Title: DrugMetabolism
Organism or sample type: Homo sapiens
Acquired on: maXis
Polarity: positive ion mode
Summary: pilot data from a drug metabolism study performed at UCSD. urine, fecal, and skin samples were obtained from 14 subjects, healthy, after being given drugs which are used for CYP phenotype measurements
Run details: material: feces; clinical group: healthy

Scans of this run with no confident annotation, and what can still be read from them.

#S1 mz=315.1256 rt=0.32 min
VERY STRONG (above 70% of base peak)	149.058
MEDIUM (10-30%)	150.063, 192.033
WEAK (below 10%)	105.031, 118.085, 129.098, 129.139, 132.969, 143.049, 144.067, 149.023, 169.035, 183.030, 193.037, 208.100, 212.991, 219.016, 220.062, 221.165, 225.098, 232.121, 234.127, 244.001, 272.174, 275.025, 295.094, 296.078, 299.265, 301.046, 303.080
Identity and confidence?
[M+H]+ of C18H18O5, probably Diethylene glycol dibenzoate, O=C(OCCOCCOC(=O)c1ccccc1)c1ccccc1. This scan alone may not settle the call. Confidence 0.82.
Peak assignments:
  149.023 = C8H5O3+
  149.058 = C9H9O2+ (piece *CCOC(=O)c1ccccc1)
Ranked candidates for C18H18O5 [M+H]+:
  Diethylene glycol dibenzoate, O=C(OCCOCCOC(=O)c1ccccc1)c1ccccc1 (0.82)
  not listed (0.18)

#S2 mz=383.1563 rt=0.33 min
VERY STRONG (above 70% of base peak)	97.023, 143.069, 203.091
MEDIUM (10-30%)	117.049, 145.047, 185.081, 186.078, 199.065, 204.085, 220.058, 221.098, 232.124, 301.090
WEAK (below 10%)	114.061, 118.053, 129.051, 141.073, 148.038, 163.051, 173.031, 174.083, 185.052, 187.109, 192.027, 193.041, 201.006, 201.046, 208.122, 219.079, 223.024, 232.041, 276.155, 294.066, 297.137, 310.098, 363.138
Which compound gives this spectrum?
C15H27O11+; most likely C15H26O11 as [M+H]+. No structure assigned. Confidence 0.76.
Peak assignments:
  143.069 = C7H11O3+
  185.081 = C9H13O4+
  203.091 = C9H15O5+
  301.090 = C13H17O8+

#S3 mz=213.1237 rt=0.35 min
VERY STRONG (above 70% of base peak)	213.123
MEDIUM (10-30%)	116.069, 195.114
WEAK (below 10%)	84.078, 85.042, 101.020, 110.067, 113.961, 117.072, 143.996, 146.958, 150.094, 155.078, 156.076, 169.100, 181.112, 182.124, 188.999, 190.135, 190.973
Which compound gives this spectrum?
Tentative composition C10H17N2O3+. This spectrum alone may not be enough to confirm it.

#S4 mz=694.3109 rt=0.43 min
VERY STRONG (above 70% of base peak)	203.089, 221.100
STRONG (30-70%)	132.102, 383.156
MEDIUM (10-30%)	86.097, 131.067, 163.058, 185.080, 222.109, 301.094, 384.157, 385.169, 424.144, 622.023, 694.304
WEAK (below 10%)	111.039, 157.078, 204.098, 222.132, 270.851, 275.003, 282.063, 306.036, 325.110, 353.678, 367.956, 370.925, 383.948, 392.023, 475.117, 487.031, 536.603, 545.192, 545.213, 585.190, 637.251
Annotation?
Low-mass fragments fit 86.097 C5H12N+. No confident formula. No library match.

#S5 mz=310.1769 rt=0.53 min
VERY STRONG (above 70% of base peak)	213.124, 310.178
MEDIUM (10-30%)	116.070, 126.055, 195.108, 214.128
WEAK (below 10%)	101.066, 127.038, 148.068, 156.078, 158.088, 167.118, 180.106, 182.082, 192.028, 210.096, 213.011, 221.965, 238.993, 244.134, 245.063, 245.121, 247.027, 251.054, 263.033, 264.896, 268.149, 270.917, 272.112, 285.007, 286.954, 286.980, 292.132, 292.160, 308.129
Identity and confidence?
Tentative composition C15H24N3O4+. Confidence 0.59.
Peak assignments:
  116.070 = C5H10NO2+
  126.055 = C6H8NO2+
  127.038 = C6H7O3+
  167.118 = C9H15N2O+
  182.082 = C9H12NO3+
  310.178 = C15H24N3O4+ precursor
Ranked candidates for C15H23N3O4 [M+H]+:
  Pro-Pro-Pro, O=C(O)C1CCCN1C(=O)C1CCCN1C(=O)C1CCCN1 (0.40)
  not listed (0.60)

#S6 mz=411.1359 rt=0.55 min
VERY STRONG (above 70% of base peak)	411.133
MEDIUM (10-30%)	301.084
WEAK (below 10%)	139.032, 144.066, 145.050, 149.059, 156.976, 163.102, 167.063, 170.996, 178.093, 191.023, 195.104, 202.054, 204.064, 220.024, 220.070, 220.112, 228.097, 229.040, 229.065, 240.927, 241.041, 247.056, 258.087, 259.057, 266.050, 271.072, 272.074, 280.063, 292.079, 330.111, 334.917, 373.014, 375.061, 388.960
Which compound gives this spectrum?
Candidate ion formulas, none certain: C22H23N2O4S+ (score 0.09, explains 91%). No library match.

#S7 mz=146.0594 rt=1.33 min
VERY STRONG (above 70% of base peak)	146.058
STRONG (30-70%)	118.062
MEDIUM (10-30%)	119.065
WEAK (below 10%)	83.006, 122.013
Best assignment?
The ion is C9H8NO+. This scan alone may not settle the call.

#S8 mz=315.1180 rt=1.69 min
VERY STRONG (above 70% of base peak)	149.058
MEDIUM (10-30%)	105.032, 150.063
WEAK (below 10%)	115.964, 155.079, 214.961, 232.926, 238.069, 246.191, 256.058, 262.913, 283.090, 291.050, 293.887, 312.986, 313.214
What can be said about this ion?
Candidate ion formulas, none certain: C13H19N2O7+ (score 0.14, explains 64%). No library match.

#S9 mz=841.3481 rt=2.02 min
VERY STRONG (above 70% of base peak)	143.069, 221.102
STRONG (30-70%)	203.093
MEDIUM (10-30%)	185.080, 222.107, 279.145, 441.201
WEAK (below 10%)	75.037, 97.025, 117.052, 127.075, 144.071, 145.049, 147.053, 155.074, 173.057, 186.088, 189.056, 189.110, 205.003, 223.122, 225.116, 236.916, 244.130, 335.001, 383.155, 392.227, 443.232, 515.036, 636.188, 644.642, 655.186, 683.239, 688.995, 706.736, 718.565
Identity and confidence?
C33H61O24+; most likely C33H60O24 as [M+H]+. No structure assigned. This scan alone may not settle the call. Confidence 0.72.
Peak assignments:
  127.075 = C7H11O2+
  143.069 = C7H11O3+
  145.049 = C6H9O4+
  173.057 = C11H9O2+
  185.080 = C9H13O4+
  221.102 = C9H17O6+
  279.145 = C12H23O7+
  383.155 = C15H27O11+
  441.201 = C29H29O4+
  515.036 = C12H19O22+
  655.186 = C22H39O22+

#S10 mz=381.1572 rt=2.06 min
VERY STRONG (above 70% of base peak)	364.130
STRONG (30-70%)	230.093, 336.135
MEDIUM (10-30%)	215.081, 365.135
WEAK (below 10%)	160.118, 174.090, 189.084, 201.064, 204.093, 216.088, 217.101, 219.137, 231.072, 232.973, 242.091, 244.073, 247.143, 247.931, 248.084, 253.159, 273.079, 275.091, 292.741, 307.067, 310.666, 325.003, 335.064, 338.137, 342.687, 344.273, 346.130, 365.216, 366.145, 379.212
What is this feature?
Precursor loses NH3 to 364.130, CH3NO to 336.135. Candidate ion formulas, none certain: C20H21N4O4+ (score 0.58, explains 75%); C23H22N2NaO2+ (score 0.10, explains 71%). If right, neutral C20H20N4O4, [M+H]+. Assuming C20H21N4O4+: assigned ions: 364.130 C20H18N3O4+, 336.135 C19H18N3O3+, 307.067 C17H11N2O4+, 275.091 C16H11N4O+, 253.159 C18H21O+, 242.091 C13H12N3O2+, 217.101 C17H13+, 215.081 C12H11N2O2+, 201.064 C11H9N2O2+, 174.090 C11H12NO+. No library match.

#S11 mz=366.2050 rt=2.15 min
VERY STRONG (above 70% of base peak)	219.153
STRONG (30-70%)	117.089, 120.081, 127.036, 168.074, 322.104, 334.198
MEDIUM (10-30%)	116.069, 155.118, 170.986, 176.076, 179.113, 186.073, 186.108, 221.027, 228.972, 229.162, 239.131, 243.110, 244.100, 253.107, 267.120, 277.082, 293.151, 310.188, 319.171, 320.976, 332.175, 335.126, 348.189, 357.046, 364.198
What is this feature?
Low-mass fragments fit 120.081 C8H10N+, 116.069 C5H10NO2+. No confident formula. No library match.

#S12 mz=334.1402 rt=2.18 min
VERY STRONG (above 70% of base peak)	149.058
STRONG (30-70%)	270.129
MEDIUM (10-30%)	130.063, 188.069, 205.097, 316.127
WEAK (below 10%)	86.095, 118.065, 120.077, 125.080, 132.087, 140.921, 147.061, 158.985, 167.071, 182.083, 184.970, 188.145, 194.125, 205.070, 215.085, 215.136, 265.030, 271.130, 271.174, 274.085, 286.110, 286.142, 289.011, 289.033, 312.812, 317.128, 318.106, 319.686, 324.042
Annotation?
Tentative composition C16H20N3O5+. Confidence 0.66.
Peak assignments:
  86.095 = C5H12N+
  118.065 = C8H8N+
  130.063 = C9H8N+
  149.058 = C9H9O2+
  188.069 = C11H10NO2+
  205.097 = C11H13N2O2+
  316.127 = C16H18N3O4+
  318.106 = C15H16N3O5+

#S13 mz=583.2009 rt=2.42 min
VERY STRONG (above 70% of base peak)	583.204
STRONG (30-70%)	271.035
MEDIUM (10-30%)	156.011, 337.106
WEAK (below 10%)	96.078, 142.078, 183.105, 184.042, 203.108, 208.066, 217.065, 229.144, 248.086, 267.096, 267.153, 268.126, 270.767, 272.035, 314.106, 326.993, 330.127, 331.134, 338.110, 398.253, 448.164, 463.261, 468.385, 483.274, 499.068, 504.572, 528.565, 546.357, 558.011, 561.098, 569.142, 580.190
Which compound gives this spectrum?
Tentative composition C26H32N4NaO10+. This ion alone may not settle the call. Confidence 0.70.
Peak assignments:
  96.078 = C4H11NNa+
  203.108 = C13H15O2+
  267.153 = C10H23N2O6+
  314.106 = C10H20NO10+
  448.164 = C19H27N3NaO8+
  583.204 = C26H32N4NaO10+ precursor

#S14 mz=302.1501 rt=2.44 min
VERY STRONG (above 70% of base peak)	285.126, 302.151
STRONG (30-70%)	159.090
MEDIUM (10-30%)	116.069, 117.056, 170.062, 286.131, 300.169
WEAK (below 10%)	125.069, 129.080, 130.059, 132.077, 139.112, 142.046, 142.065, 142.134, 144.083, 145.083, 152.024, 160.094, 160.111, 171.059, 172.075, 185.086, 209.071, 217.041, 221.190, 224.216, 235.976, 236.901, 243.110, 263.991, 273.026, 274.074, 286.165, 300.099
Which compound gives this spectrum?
The ion is C16H20N3O3+.

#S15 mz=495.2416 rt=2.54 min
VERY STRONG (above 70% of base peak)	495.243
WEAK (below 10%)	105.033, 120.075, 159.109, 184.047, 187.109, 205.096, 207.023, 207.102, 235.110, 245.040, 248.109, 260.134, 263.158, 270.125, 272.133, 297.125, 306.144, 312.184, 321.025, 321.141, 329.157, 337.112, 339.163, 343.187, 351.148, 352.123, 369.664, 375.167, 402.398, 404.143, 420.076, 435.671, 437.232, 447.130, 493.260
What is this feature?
Tentative composition C22H39O12+. This scan alone may not settle the call.

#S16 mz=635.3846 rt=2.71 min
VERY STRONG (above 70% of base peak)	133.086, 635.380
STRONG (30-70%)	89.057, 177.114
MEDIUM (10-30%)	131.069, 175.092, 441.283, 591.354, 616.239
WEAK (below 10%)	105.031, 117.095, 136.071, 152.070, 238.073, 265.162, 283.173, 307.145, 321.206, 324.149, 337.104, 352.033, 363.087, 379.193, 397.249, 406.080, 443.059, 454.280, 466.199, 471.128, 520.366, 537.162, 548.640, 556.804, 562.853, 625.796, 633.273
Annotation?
Tentative composition C28H59O15+. This scan alone may not settle the call.
